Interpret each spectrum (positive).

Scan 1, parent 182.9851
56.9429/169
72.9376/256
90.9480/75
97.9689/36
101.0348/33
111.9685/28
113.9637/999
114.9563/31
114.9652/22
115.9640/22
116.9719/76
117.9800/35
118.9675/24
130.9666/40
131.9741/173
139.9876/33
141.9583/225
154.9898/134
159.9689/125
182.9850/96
Reads as inorganic or metal-containing ion. Retention time: 4.1 min.

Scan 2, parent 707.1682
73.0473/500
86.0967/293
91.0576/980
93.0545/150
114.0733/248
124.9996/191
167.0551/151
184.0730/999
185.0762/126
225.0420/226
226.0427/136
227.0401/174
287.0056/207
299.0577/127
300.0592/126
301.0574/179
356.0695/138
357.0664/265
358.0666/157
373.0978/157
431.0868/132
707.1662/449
Low-mass fragments fit 93.0545 C3H9O3+, 86.0967 C5H12N+. Retention time: 4.1 min.

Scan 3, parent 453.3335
55.0549/52 [C4H7+]
57.0342/92 [C3H5O+]
57.0705/454 [C4H9+]
67.0547/55 [C5H7+]
69.0705/100 [C5H9+]
71.0859/207 [C5H11+]
75.0445/275 [C3H7O2+]
81.0702/64 [C6H9+]
83.0860/55 [C6H11+]
85.1016/189 [C6H13+]
89.0601/243
95.0859/77 [C7H11+]
98.9843/284 [H4O4P+]
109.1018/89 [C8H13+]
111.0440/53 [C6H7O2+]
116.9471/50
163.1331/52 [C8H19O3+]
173.0215/61 [C3H10O6P+]
187.0362/999 [C4H12O6P+]
436.4151/54
437.3377/250
438.3387/46
Best ion formula, uncertain: C23H50O6P+. Retention time: 4.1 min.

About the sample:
Acquired on: Q Exactive Plus
Sample metadata: method: C8 column, positive mode, Q Exactive Plus; run type: pooled QC
Dataset: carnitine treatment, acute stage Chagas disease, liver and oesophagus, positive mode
